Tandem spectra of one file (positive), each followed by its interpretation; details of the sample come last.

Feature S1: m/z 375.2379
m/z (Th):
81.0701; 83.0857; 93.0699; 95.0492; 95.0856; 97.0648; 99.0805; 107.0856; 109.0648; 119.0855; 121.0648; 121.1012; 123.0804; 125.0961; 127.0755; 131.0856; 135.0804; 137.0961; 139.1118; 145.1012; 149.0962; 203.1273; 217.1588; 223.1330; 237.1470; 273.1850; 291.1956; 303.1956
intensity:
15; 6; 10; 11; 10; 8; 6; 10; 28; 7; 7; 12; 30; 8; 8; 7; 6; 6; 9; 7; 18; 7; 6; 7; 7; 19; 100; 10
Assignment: C19H35O7+; most likely C19H34O7 as [M+H]+. No structure assigned. tR 391 s.
Annotated peaks: m/z 81.0701 C6H9+; m/z 83.0857 C6H11+; m/z 93.0699 C7H9+; m/z 95.0492 C6H7O+; m/z 95.0856 C7H11+; m/z 97.0648 C6H9O+; m/z 99.0805 C6H11O+; m/z 107.0856 C8H11+; m/z 109.0648 C7H9O+; m/z 119.0855 C9H11+; m/z 121.0648 C8H9O+; m/z 121.1012 C9H13+; m/z 123.0804 C8H11O+; m/z 125.0961 C8H13O+; m/z 127.0755 C7H11O2+; m/z 131.0856 C10H11+; m/z 135.0804 C9H11O+; m/z 137.0961 C9H13O+; m/z 139.1118 C9H15O+; m/z 145.1012 C11H13+; m/z 149.0962 C10H13O+; m/z 203.1273 C10H19O4+; m/z 273.1850 C18H25O2+; m/z 291.1956 C18H27O3+; m/z 303.1956 C19H27O3+

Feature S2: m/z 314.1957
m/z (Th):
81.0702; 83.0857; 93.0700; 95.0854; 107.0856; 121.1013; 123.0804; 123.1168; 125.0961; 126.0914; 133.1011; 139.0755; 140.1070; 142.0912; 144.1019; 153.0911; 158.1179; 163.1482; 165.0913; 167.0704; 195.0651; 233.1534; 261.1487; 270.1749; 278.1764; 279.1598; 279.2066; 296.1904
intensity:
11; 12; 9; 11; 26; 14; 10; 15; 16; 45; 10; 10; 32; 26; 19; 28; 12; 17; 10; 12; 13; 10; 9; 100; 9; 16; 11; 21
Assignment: Neutral losses: H2O + NH3 to 279.1598. By mass alone: 167.0704 C9H11O3+, 165.0913 C10H13O2+, 163.1482 C12H19+, 158.1179 C8H16NO2+, 153.0911 C9H13O2+, 144.1019 C7H14NO2+, 140.1070 C8H14NO+, 139.0755 C8H11O2+, 133.1011 C10H13+, 126.0914 C7H12NO+, 125.0961 C8H13O+, 123.1168 C9H15+, 123.0804 C8H11O+, 121.1013 C9H13+, 107.0856 C8H11+, 95.0854 C7H11+, 93.0700 C7H9+, 83.0857 C6H11+, 81.0702 C6H9+. tR 395 s.

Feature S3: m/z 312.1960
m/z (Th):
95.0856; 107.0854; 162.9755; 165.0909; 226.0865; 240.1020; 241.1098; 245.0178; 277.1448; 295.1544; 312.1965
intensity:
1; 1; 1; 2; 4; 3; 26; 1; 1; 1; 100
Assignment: C20H26NO2+; most likely C20H25NO2 as [M+H]+. No structure assigned. tR 395 s.
Candidates, with the chance of each: 6-(4-methylpentyl)-2-pyrrolidin-1-ylnaphthalene-1,4-dione, CC(C)CCCc1ccc2c(c1)C(=O)C=C(N1CCCC1)C2=O as [M+H]+ 4%; Trilostane, CC12CCC3C(CCC45OC4C(=O)C(C#N)CC35C)C1CCC2O as [M+H-H2O]+ 3%; CC12CCC3(O)C(CCC4=CC(=O)CCC43C)C1CC=C2C#N as [M+H]+ 3%; not listed 90%
Annotated peaks: m/z 95.0856 C7H11+; m/z 107.0854 C8H11+; m/z 165.0909 C10H13O2+; m/z 226.0865 C14H12NO2+; m/z 240.1020 C15H14NO2+; m/z 241.1098 C15H15NO2+•; m/z 312.1965 C20H26NO2+ precursor

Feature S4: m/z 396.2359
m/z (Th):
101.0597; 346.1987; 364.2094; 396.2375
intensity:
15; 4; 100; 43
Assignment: Best ion formula, uncertain: C19H35NNaO6+. tR 439 s.
Annotated peaks: m/z 101.0597 C5H9O2+; m/z 364.2094 C18H31NNaO5+; m/z 396.2375 C19H35NNaO6+ precursor

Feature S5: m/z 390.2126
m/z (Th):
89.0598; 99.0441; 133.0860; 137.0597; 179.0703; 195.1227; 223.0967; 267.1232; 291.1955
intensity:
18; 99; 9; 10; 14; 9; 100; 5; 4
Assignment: C18H32NO8+; most likely C18H28O8 as [M+NH4]+. No structure assigned. This scan alone may not settle the call. tR 414 s.
Annotated peaks: m/z 89.0598 C4H9O2+; m/z 99.0441 C5H7O2+; m/z 133.0860 C6H13O3+; m/z 137.0597 C8H9O2+; m/z 179.0703 C10H11O3+; m/z 195.1227 C8H19O5+

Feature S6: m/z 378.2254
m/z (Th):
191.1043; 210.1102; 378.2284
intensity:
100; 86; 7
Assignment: Candidate ion formulas, none certain: C19H33NNaO5+ (score 0.09, explains 88%). tR 412 s.

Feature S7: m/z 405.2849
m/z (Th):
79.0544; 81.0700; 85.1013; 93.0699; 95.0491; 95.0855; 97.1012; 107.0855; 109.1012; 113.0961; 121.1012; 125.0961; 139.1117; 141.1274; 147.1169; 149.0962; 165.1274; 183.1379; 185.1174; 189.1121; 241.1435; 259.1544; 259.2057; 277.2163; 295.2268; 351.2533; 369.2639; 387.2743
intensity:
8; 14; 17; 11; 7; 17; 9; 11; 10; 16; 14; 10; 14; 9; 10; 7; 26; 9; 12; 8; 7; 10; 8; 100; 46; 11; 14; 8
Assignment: Tentatively the lipid MG 18:1;O3 (C21H40O7, [M+H]+). tR 465 s.
Annotated peaks: m/z 79.0544 C6H7+; m/z 81.0700 C6H9+; m/z 85.1013 C6H13+; m/z 93.0699 C7H9+; m/z 95.0491 C6H7O+; m/z 95.0855 C7H11+; m/z 97.1012 C7H13+; m/z 107.0855 C8H11+; m/z 109.1012 C8H13+; m/z 113.0961 C7H13O+; m/z 121.1012 C9H13+; m/z 125.0961 C8H13O+; m/z 139.1117 C9H15O+; m/z 141.1274 C9H17O+; m/z 147.1169 C11H15+; m/z 149.0962 C10H13O+; m/z 165.1274 C11H17O+; m/z 183.1379 C11H19O2+; m/z 185.1174 C10H17O3+; m/z 189.1121 C9H17O4+; m/z 259.1544 C13H23O5+; m/z 259.2057 C18H27O+; m/z 277.2163 C18H29O2+; m/z 295.2268 C18H31O3+; m/z 351.2533 C21H35O4+; m/z 369.2639 C21H37O5+; m/z 387.2743 C21H39O6+

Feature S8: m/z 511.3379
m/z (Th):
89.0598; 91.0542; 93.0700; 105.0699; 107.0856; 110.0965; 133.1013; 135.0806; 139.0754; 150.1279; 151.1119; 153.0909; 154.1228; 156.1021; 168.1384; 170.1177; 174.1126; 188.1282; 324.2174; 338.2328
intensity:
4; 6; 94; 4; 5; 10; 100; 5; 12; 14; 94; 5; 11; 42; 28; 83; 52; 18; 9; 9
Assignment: C27H47N2O7+; most likely C27H46N2O7 as [M+H]+. No structure assigned. tR 443 s.
Annotated peaks: m/z 91.0542 C7H7+; m/z 93.0700 C7H9+; m/z 105.0699 C8H9+; m/z 107.0856 C8H11+; m/z 110.0965 C7H12N+; m/z 133.1013 C10H13+; m/z 135.0806 C9H11O+; m/z 139.0754 C8H11O2+; m/z 150.1279 C10H16N+; m/z 151.1119 C10H15O+; m/z 153.0909 C9H13O2+; m/z 154.1228 C9H16NO+; m/z 156.1021 C8H14NO2+; m/z 168.1384 C10H18NO+; m/z 170.1177 C9H16NO2+; m/z 174.1126 C8H16NO3+; m/z 188.1282 C9H18NO3+; m/z 324.2174 C18H30NO4+; m/z 338.2328 C19H32NO4+

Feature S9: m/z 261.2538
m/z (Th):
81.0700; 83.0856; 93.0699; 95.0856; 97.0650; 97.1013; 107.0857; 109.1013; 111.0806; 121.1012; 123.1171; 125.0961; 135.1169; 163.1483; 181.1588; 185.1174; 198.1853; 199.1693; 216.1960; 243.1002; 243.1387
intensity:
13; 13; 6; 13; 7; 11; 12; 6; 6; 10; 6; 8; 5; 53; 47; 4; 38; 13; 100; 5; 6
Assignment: Best ion formula, uncertain: C14H33N2O2+. tR 411 s.
Annotated peaks: m/z 81.0700 C6H9+; m/z 83.0856 C6H11+; m/z 93.0699 C7H9+; m/z 95.0856 C7H11+; m/z 97.0650 C6H9O+; m/z 97.1013 C7H13+; m/z 107.0857 C8H11+; m/z 109.1013 C8H13+; m/z 111.0806 C7H11O+; m/z 121.1012 C9H13+; m/z 123.1171 C9H15+; m/z 125.0961 C8H13O+; m/z 135.1169 C10H15+; m/z 198.1853 C12H24NO+; m/z 216.1960 C12H26NO2+

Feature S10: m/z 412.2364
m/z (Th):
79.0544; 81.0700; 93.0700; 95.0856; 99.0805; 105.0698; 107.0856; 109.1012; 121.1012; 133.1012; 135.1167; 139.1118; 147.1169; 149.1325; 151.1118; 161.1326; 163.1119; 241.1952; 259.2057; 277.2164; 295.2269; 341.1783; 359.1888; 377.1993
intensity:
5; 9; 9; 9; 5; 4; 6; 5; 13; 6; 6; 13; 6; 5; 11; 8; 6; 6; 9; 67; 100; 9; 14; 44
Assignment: C18H38NO7S+; most likely C18H34O7S as [M+NH4]+. No structure assigned. Some main peaks are unassigned, so the spectrum may be mixed. tR 418 s.

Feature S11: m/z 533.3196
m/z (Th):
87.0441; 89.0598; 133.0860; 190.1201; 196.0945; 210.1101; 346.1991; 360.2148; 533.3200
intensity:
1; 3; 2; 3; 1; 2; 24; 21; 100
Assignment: C27H46N2NaO7+; most likely C27H46N2O7 as [M+Na]+. No structure assigned. Another ion of the same compound would help confirm this. tR 444 s.
Annotated peaks: m/z 87.0441 C4H7O2+; m/z 190.1201 C10H17NNaO+; m/z 196.0945 C8H15NNaO3+; m/z 210.1101 C9H17NNaO3+; m/z 346.1991 C18H29NNaO4+; m/z 360.2148 C19H31NNaO4+; m/z 533.3200 C27H46N2NaO7+ precursor

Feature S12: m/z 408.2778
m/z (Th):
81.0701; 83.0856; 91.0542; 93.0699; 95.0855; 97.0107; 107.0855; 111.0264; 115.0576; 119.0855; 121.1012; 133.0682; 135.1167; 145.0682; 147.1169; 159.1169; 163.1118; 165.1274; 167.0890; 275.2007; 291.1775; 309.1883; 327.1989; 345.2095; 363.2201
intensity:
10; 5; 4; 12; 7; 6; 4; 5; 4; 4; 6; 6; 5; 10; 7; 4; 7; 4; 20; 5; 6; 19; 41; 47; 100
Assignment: Best ion formula, uncertain: C20H42NO5S+. tR 427 s.
Annotated peaks: m/z 81.0701 C6H9+; m/z 83.0856 C6H11+; m/z 91.0542 C7H7+; m/z 93.0699 C7H9+; m/z 95.0855 C7H11+; m/z 97.0107 C5H5S+; m/z 107.0855 C8H11+; m/z 111.0264 C6H7S+; m/z 115.0576 C6H11S+; m/z 119.0855 C9H11+; m/z 121.1012 C9H13+; m/z 133.0682 C6H13OS+; m/z 135.1167 C10H15+; m/z 145.0682 C7H13OS+; m/z 147.1169 C11H15+; m/z 159.1169 C12H15+; m/z 163.1118 C11H15O+; m/z 165.1274 C11H17O+; m/z 167.0890 C10H15S+; m/z 275.2007 C18H27O2+; m/z 291.1775 C18H27OS+; m/z 309.1883 C18H29O2S+; m/z 327.1989 C18H31O3S+; m/z 345.2095 C18H33O4S+; m/z 363.2201 C18H35O5S+

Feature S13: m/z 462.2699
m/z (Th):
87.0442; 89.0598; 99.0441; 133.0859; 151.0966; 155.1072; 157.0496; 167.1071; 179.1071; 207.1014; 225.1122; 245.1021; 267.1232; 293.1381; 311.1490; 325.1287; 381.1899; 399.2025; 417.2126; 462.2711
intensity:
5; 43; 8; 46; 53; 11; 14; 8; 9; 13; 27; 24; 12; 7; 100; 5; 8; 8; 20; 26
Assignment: Best ion formula, uncertain: C22H40NO9+. Another ion of the same compound would help confirm this. tR 388 s.
Annotated peaks: m/z 87.0442 C4H7O2+; m/z 89.0598 C4H9O2+; m/z 99.0441 C5H7O2+; m/z 133.0859 C6H13O3+; m/z 151.0966 C6H15O4+; m/z 155.1072 C9H15O2+; m/z 157.0496 C7H9O4+; m/z 167.1071 C10H15O2+; m/z 179.1071 C11H15O2+; m/z 207.1014 C12H15O3+; m/z 225.1122 C12H17O4+; m/z 245.1021 C11H17O6+; m/z 381.1899 C20H29O7+; m/z 399.2025 C20H31O8+; m/z 417.2126 C20H33O9+; m/z 462.2711 C22H40NO9+ precursor

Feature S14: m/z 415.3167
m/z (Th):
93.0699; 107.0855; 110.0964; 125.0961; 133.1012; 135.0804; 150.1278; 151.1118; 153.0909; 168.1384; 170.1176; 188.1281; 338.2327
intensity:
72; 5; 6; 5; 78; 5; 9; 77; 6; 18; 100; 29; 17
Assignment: Best ion formula, uncertain: C22H43N2O5+. tR 466 s.
Candidates, with the chance of each: Prostaglandin F2-alpha Ethanolamide, CCCCCC(O)C=CC1C(O)CC(O)C1CC=CCCCC(=O)NCCO as [M+NH4]+ 4%; CC(CCC(=O)NO)OCCC1C2CCC(O2)C1CCOCCC1CCCC1 as [M+NH4]+ 4%; CCC(CC)OC1C(NC(C)=O)C(NC(=O)OC(C)(C)C)CC(CC)(CC)C1O as [M+H]+ 3%; not listed 89%
Annotated peaks: m/z 93.0699 C7H9+; m/z 107.0855 C8H11+; m/z 110.0964 C7H12N+; m/z 125.0961 C8H13O+; m/z 133.1012 C10H13+; m/z 135.0804 C9H11O+; m/z 150.1278 C10H16N+; m/z 151.1118 C10H15O+; m/z 153.0909 C9H13O2+; m/z 168.1384 C10H18NO+; m/z 170.1176 C9H16NO2+; m/z 188.1281 C9H18NO3+; m/z 338.2327 C19H32NO4+

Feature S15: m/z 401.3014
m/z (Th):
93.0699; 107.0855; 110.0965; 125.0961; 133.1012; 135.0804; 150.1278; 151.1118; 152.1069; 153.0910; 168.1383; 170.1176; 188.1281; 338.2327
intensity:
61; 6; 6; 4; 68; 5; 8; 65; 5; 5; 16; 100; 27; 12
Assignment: Candidate ion formulas, none certain: C21H41N2O5+ (score 0.76, explains 100%). The first would be C21H40N2O5 as [M+H]+. Assuming C21H41N2O5+: assigned ions: 338.2327 C19H32NO4+, 188.1281 C9H18NO3+, 170.1176 C9H16NO2+, 168.1383 C10H18NO+, 153.0910 C9H13O2+, 152.1069 C9H14NO+, 151.1118 C10H15O+, 150.1278 C10H16N+, 135.0804 C9H11O+, 133.1012 C10H13+, 125.0961 C8H13O+, 110.0965 C7H12N+, 107.0855 C8H11+, 93.0699 C7H9+. tR 407 s.

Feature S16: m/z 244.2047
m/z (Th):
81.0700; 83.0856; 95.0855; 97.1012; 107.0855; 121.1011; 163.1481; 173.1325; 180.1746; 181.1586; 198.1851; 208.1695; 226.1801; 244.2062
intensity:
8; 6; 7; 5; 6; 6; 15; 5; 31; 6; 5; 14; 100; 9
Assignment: By mass alone: 163.1481 C12H19+, 121.1011 C9H13+, 107.0855 C8H11+, 95.0855 C7H11+, 83.0856 C6H11+, 81.0700 C6H9+. tR 446 s.

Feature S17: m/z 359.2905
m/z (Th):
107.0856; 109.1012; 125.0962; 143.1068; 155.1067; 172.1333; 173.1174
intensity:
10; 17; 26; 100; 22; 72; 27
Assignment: Candidate ion formulas, none certain: C19H39N2O4+ (score 0.76, explains 98%). The first would be C19H38N2O4 as [M+H]+. Assuming C19H39N2O4+: peaks explained: 173.1174 C9H17O3+, 172.1333 C9H18NO2+, 155.1067 C9H15O2+, 143.1068 C8H15O2+, 125.0962 C8H13O+, 109.1012 C8H13+, 107.0856 C8H11+. tR 442 s.

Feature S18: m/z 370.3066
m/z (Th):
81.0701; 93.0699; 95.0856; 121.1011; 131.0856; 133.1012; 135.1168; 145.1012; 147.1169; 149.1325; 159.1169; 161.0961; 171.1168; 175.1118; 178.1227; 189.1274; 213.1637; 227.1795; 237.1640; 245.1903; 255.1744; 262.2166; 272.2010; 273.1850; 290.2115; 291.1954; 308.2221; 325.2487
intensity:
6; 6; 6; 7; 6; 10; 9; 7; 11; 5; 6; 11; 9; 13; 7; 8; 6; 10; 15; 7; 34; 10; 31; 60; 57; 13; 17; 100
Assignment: Neutral losses: C2H7N to 325.2487. By mass alone: 159.1169 C12H15+, 149.1325 C11H17+, 147.1169 C11H15+, 145.1012 C11H13+, 135.1168 C10H15+, 133.1012 C10H13+, 131.0856 C10H11+, 121.1011 C9H13+, 95.0856 C7H11+, 93.0699 C7H9+, 81.0701 C6H9+. tR 420 s.

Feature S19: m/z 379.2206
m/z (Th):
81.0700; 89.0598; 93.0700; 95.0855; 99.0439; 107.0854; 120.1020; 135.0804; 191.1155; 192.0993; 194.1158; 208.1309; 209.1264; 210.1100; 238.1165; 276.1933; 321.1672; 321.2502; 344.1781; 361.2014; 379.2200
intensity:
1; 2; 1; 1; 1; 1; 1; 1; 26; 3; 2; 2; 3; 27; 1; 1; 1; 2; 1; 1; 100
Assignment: C18H32N2NaO5+; most likely C18H32N2O5 as [M+Na]+. No structure assigned. tR 392 s.
Annotated peaks: m/z 81.0700 C6H9+; m/z 93.0700 C7H9+; m/z 95.0855 C7H11+; m/z 99.0439 C5H7O2+; m/z 107.0854 C8H11+; m/z 120.1020 C5H14NO2+; m/z 135.0804 C9H11O+; m/z 191.1155 C9H16N2NaO+; m/z 192.0993 C9H15NNaO2+; m/z 194.1158 C9H17NNaO2+; m/z 208.1309 C10H19NNaO2+; m/z 209.1264 C9H18N2NaO2+; m/z 210.1100 C9H17NNaO3+; m/z 276.1933 C15H27NNaO2+; m/z 321.1672 C16H26NaO5+; m/z 379.2200 C18H32N2NaO5+ precursor

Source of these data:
Source given for the study: environmental samples
Mass spectrometer: Q Exactive
Study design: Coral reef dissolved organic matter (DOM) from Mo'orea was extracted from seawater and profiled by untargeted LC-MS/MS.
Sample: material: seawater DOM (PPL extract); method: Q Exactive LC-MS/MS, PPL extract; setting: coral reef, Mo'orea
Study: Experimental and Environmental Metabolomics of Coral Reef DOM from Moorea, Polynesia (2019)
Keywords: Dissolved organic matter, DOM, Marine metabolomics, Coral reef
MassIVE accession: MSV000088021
